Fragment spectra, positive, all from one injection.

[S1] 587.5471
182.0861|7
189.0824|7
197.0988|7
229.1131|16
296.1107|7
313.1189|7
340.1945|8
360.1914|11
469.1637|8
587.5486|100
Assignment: The ion is C36H72N2NaO2+. Another ion of the same compound would help confirm this. RT = 8.8 min

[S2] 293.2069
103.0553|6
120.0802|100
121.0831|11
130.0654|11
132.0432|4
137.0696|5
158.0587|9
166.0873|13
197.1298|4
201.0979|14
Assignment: Not annotated. RT = 8.5 min

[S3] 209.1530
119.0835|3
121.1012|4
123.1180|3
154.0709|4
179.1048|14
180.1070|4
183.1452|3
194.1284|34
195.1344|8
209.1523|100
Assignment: The ion is C13H21O2+. This scan alone may not settle the call. RT = 8.0 min

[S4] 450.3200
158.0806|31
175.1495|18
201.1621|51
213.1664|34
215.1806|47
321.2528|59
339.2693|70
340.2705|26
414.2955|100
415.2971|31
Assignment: The ion is C26H44NO5+. This scan alone may not settle the call. RT = 8.5 min

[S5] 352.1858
140.0351|10 C6H6NO3+
175.0856|24 C10H11N2O+
179.1169|55 C10H15N2O+
180.1239|13 C7H18NO4+
193.0957|100
194.1004|12
207.1091|7
218.1051|7
235.1074|39 C12H15N2O3+
236.1100|16
Assignment: Tentative composition C17H26N3O5+. (p = 0.79). RT = 7.4 min

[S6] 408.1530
136.0732|3
142.0641|5 C10H8N+
169.0775|13
170.0590|100 C11H8NO+
171.0630|11
172.0806|4
190.1611|5
215.0782|9
297.1332|3
362.1663|3
Assignment: Likely formula C22H21N3O5 ([M+H]+, ion C22H22N3O5+). (p = 0.78). RT = 8.3 min

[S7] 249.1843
120.0760|6
124.0892|11
137.0575|31
146.0243|6
148.0871|6
159.0815|6
177.0916|12 C11H13O2+
189.1283|8 C13H17O+
193.1228|100 C12H17O2+
249.1850|36 C16H25O2+ (precursor)
Assignment: Tentative composition C16H25O2+. This scan alone may not settle the call. (p = 0.77). RT = 8.4 min.
Chance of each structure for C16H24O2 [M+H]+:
- 3',5'-Bis(tert-butyl)-4'-hydroxyacetophenone, CC(=O)c1cc(C(C)(C)C)c(O)c(C(C)(C)C)c1 (0.12)
- 2,2-dimethyl-6-pentyl-3,4-dihydrochromen-5-ol, CCCCCc1ccc2c(c1O)CCC(C)(C)O2 (0.04)
- 2,2,4,5-tetramethyl-8-propyl-3,4-dihydrochromen-7-ol, CCCc1c(O)cc(C)c2c1OC(C)(C)CC2C (0.03)
- other (0.81)

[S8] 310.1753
136.0510|7 C6H6N3O+
148.0747|9 C9H10NO+
165.1012|30 C9H13N2O+
192.0730|13
193.0956|100
194.0957|17 C14H12N+
211.1106|8
264.1696|87 C14H22N3O2+
265.1748|16
310.1782|49 C15H24N3O4+ (precursor)
Assignment: Likely formula C15H23N3O4 ([M+H]+, ion C15H24N3O4+). Class: Carboxylic acids and derivatives. (p = 0.97). RT = 8.4 min

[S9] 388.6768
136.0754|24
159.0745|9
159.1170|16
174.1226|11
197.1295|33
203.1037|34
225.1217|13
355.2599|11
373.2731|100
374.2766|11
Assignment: Small ions: 174.1226 C7H16N3O2+, 159.1170 C12H15+. RT = 7.7 min

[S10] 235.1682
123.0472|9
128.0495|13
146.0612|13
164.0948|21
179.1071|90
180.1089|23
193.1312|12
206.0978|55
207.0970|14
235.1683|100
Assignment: 3,5-Ditert-butyl-4-hydroxybenzaldehyde, CC(C)(C)c1cc(C=O)cc(C(C)(C)C)c1O; C15H22O2, [M+H]+. No standard was run. RT = 8.4 min

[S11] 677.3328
147.0793|9 C10H11O+
170.0621|11
211.1798|12
227.1014|9
239.1742|19
244.1296|22
515.2809|100 C24H44NaO10+
516.2818|32
517.3040|10
677.3327|74 C30H54NaO15+ (precursor)
Assignment: Likely formula C30H54O15 ([M+Na]+, ion C30H54NaO15+). This scan alone may not settle the call. (p = 0.87). RT = 8.3 min

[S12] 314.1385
103.0535|15 C8H7+
120.0810|100 C8H10N+
121.0633|5
156.0798|9 C11H10N+
165.0998|9
166.0852|16 C9H12NO2+
184.0746|14 C12H10NO+
193.0926|8
225.0400|10
229.0948|8
Assignment: Likely formula C18H19NO4 ([M+H]+, ion C18H20NO4+). Class: Carboxylic acids and derivatives. (p = 0.84). RT = 7.9 min

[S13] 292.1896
103.0520|7
107.0512|4
120.0809|100 C8H10N+
121.0843|10
125.0746|4
131.0477|7
158.0598|12 C10H8NO+
166.0842|20
201.0983|9
247.1058|4
Assignment: Likely formula C17H25NO3 ([M+H]+, ion C17H26NO3+). This scan alone may not settle the call. (p = 0.92). RT = 8.5 min

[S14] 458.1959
154.0511|9
165.0520|5
183.1480|9 C10H19N2O+
184.0745|5
189.1636|4 C14H21+
202.0507|12 C11H8NO3+
226.0972|6 C13H12N3O+
227.0808|5 C13H11N2O2+
229.1551|100 C11H21N2O3+
230.1582|15
Assignment: Tentative composition C20H32N3O7S+. (p = 0.60). RT = 8.1 min

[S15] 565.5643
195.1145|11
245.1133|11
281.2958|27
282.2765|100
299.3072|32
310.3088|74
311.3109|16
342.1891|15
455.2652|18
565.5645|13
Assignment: Tentative composition C36H73N2O2+. RT = 8.9 min

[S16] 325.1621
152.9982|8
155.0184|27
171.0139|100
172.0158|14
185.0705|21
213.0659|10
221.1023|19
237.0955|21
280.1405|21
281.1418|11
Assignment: Precursor loses CH3NO to 280.1405. RT = 8.8 min

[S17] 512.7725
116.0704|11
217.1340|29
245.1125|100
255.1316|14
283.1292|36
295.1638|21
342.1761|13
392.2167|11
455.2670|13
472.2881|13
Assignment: Small ions: 116.0704 C5H10NO2+. RT = 7.8 min

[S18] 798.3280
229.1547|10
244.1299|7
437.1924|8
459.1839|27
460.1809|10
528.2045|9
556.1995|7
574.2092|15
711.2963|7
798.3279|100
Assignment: Likely formula C35H49N7O13 ([M+Na]+, ion C35H49N7NaO13+). Another ion of the same compound would help confirm this. (p = 0.89). RT = 7.6 min

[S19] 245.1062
98.0614|5
124.0888|13
154.0716|6
177.0715|5
217.0894|37 C16H11N+•
218.0964|84 C16H12N+
219.0979|19
229.1360|4
243.0957|18
245.1073|100 C17H13N2+ (precursor)
Assignment: Likely formula C17H12N2 ([M+H]+, ion C17H13N2+). This scan alone may not settle the call. (p = 0.91). RT = 8.0 min

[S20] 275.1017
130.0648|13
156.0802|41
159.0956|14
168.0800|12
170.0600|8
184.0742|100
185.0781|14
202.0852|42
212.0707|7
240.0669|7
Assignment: Small ions: 156.0802 C11H10N+, 130.0648 C9H8N+. RT = 7.9 min

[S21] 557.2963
120.0807|9 C8H10N+
170.1212|13
229.1518|11
244.1293|12 C10H18N3O4+
245.1174|17 C15H17O3+
263.1389|100 C14H19N2O3+
264.1381|20 C18H18NO+
295.1672|23
360.1882|40
361.1936|17
Assignment: Likely formula C29H40N4O7 ([M+H]+, ion C29H41N4O7+). Class: Polypeptides. (p = 0.90). RT = 7.4 min

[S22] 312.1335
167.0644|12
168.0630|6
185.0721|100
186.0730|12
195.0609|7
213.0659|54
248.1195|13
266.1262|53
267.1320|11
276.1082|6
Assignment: The ion is C17H18N3O3+. This scan alone may not settle the call. RT = 8.6 min

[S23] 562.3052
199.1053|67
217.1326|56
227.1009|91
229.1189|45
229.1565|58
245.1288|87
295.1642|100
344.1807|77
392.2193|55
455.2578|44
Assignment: Unassigned. RT = 7.5 min

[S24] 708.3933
147.0754|14 C5H11N2O3+
229.1571|8
241.1575|7 C17H21O+
244.1281|100 C10H18N3O4+
245.1304|18
259.0919|6 C10H15N2O6+
307.1811|6 C20H23N2O+
324.1254|7
366.2030|19 C18H28N3O5+
706.3007|7
Assignment: Tentative composition C38H54N5O8+. This scan alone may not settle the call. (p = 0.70). RT = 9.0 min

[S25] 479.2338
123.1130|12
141.0156|43 C4H6NaO4+
263.1236|100
264.1284|16
265.1014|16
294.1721|14 C19H22N2O+•
310.1261|39 C13H21NNaO6+
385.2362|17
432.2336|15
479.2396|15 C22H36N2NaO8+ (precursor)
Assignment: Tentative composition C22H36N2NaO8+. (p = 0.77). RT = 8.7 min

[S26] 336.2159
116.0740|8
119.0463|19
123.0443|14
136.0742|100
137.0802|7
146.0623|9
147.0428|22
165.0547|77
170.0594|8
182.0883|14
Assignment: The ion is C19H30NO4+. This scan alone may not settle the call. RT = 8.2 min

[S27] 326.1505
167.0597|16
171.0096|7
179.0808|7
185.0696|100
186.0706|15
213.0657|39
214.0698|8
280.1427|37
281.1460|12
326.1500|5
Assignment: Tentative composition C18H20N3O3+. This scan alone may not settle the call. RT = 8.9 min

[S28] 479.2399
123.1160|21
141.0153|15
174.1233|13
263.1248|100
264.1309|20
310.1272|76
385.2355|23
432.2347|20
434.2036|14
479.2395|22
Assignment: Small ions: 123.1160 C9H15+. RT = 8.7 min

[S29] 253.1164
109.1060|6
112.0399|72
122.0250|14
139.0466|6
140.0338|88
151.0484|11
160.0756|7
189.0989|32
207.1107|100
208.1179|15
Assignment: Precursor loses CH2O2 to 207.1107. Small ions: 140.0338 C6H6NO3+, 112.0399 C5H6NO2+. RT = 7.9 min

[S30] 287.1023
110.0699|30
112.0399|20 C5H6NO2+
116.0688|17
120.0562|10 C8H8O+•
120.0801|100 C8H10N+
140.0337|25 C6H6NO3+
178.1373|15
223.0861|32 C14H11N2O+
223.1562|13
241.0955|32 C14H13N2O2+
Assignment: Tentatively O=C(NC(Cc1ccccc1)C(=O)O)c1ncccc1O (C15H14N2O4, [M+H]+). (p = 0.55). RT = 8.5 min.
Chance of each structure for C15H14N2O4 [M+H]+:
- O=C(NC(Cc1ccccc1)C(=O)O)c1ncccc1O (0.55)
- other (0.45)

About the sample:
Source: Cutibacterium acnes
Acquired on: maXis
Preparation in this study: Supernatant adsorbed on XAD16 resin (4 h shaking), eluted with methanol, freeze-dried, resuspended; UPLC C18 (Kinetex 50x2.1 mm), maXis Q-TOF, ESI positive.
Run details: medium: BHI liquid medium; treatment: monoculture; setting: anaerobic culture; material: culture supernatant XAD16 extract; method: C18 reversed phase, ESI positive, maXis Q-TOF; strain: KPA171202
Data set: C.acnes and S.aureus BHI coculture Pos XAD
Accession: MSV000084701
